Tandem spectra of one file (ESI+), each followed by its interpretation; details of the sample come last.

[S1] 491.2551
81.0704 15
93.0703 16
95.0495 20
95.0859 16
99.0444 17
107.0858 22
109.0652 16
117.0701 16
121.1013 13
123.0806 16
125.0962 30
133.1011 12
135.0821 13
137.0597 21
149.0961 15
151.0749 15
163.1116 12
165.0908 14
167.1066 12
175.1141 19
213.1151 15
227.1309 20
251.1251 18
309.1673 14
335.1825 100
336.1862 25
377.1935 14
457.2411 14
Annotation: By mass alone: 133.1011 C10H13+, 121.1013 C9H13+, 117.0701 C9H9+, 109.0652 C7H9O+, 107.0858 C8H11+, 99.0444 C5H7O2+, 95.0859 C7H11+, 95.0495 C6H7O+, 93.0703 C7H9+, 81.0704 C6H9+. No confident formula. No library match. Retention 3.9 min.

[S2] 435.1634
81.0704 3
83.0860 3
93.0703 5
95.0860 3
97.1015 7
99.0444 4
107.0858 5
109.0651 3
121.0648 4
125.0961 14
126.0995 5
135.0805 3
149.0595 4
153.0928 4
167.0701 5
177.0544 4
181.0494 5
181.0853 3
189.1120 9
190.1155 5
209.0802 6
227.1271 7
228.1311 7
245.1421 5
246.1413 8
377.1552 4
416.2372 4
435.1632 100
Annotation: Tentative composition C22H27O9+. Another ion of the same compound would help confirm this. Estimated probability 0.68. Retention 4.0 min.
Fragment ions: 81.0704 C6H9+; 83.0860 C6H11+; 93.0703 C7H9+; 95.0860 C7H11+; 97.1015 C7H13+; 99.0444 C5H7O2+; 107.0858 C8H11+; 109.0651 C7H9O+; 121.0648 C8H9O+; 125.0961 C8H13O+; 135.0805 C9H11O+; 149.0595 C9H9O2+; 167.0701 C9H11O3+; 177.0544 C10H9O3+; 181.0494 C9H9O4+; 181.0853 C10H13O3+; 189.1120 C9H17O4+; 209.0802 C11H13O4+; 227.1271 C12H19O4+; 246.1413 C19H18+•; 435.1632 precursor

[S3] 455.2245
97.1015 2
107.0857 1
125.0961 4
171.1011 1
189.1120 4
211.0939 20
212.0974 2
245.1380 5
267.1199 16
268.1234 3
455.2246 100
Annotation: Tentative composition C21H36NaO9+. Retention 4.0 min.
Fragment ions: 97.1015 C7H13+; 107.0857 C8H11+; 125.0961 C8H13O+; 171.1011 C9H15O3+; 189.1120 C9H17O4+; 211.0939 C9H16NaO4+; 245.1380 C12H21O5+; 267.1199 C12H20NaO5+; 455.2246 precursor

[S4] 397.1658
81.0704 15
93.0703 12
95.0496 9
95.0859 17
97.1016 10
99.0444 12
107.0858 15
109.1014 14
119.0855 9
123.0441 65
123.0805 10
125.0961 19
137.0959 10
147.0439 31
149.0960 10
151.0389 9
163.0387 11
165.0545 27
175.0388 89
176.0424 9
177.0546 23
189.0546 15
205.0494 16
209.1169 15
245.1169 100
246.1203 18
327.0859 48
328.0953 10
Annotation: By mass alone: 119.0855 C9H11+, 109.1014 C8H13+, 107.0858 C8H11+, 99.0444 C5H7O2+, 97.1016 C7H13+, 95.0859 C7H11+, 95.0496 C6H7O+, 93.0703 C7H9+, 81.0704 C6H9+. Candidate ion formulas, none certain: C23H25O6+ 0.33. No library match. Retention 3.9 min.

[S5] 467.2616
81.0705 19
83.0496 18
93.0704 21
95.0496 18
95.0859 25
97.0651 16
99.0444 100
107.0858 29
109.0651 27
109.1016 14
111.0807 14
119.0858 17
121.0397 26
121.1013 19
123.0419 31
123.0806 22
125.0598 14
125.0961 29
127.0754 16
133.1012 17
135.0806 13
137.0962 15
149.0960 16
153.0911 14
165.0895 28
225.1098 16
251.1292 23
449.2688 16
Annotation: By mass alone: 135.0806 C9H11O+, 133.1012 C10H13+, 121.1013 C9H13+, 119.0858 C9H11+, 111.0807 C7H11O+, 109.1016 C8H13+, 109.0651 C7H9O+, 107.0858 C8H11+, 99.0444 C5H7O2+, 97.0651 C6H9O+, 95.0859 C7H11+, 95.0496 C6H7O+, 93.0704 C7H9+, 83.0496 C5H7O+, 81.0705 C6H9+. Candidate ion formulas, none certain: C23H40NaO8+ 0.09. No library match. Retention 4.0 min.

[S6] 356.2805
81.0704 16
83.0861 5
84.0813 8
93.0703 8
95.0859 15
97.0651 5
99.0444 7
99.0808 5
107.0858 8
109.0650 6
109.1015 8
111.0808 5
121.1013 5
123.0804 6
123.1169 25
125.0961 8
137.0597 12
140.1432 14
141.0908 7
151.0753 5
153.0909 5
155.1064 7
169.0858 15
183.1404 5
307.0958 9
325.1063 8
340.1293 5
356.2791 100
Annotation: Tentative composition C20H38NO4+. This scan alone may not settle the call. Estimated probability 0.88. Retention 4.0 min.
Fragment ions: 81.0704 C6H9+; 83.0861 C6H11+; 93.0703 C7H9+; 95.0859 C7H11+; 97.0651 C6H9O+; 99.0444 C5H7O2+; 99.0808 C6H11O+; 107.0858 C8H11+; 109.0650 C7H9O+; 109.1015 C8H13+; 111.0808 C7H11O+; 121.1013 C9H13+; 123.1169 C9H15+; 125.0961 C8H13O+; 137.0597 C8H9O2+; 141.0908 C8H13O2+; 151.0753 C9H11O2+; 153.0909 C9H13O2+; 155.1064 C9H15O2+; 169.0858 C9H13O3+; 356.2791 precursor

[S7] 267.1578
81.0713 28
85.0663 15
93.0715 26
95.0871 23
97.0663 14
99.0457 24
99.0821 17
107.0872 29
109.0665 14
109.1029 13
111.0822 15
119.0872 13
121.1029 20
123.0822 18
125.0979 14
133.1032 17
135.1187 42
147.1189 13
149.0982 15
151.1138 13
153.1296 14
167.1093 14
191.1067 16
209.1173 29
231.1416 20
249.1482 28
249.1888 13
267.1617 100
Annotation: Losses from the precursor: H2O to 249.1482. No confident formula. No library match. Retention 4.0 min.

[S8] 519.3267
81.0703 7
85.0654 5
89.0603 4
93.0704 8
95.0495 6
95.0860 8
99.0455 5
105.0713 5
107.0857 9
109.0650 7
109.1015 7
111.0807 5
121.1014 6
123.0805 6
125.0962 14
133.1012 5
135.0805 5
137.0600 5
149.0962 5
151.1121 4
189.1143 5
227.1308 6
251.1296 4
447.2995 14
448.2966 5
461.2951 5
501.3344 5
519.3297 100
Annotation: Tentative composition C25H47N2O9+. Another ion of the same compound would help confirm this. Estimated probability 0.70. Retention 4.0 min.
Fragment ions: 81.0703 C6H9+; 85.0654 C5H9O+; 89.0603 C4H9O2+; 93.0704 C7H9+; 95.0495 C6H7O+; 95.0860 C7H11+; 107.0857 C8H11+; 109.0650 C7H9O+; 109.1015 C8H13+; 111.0807 C7H11O+; 121.1014 C9H13+; 125.0962 C8H13O+; 133.1012 C10H13+; 135.0805 C9H11O+; 137.0600 C8H9O2+; 149.0962 C10H13O+; 151.1121 C10H15O+; 189.1143 C12H15NO+•; 227.1308 C15H17NO+•; 251.1296 C17H17NO+•; 519.3297 precursor

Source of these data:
Listed for the study as a whole: Homo sapiens, environmental samples
Mass spectrometer: Orbitrap (Q-Exactive)
Study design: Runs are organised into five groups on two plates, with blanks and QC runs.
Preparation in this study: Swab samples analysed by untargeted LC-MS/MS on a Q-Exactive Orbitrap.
Material: swab
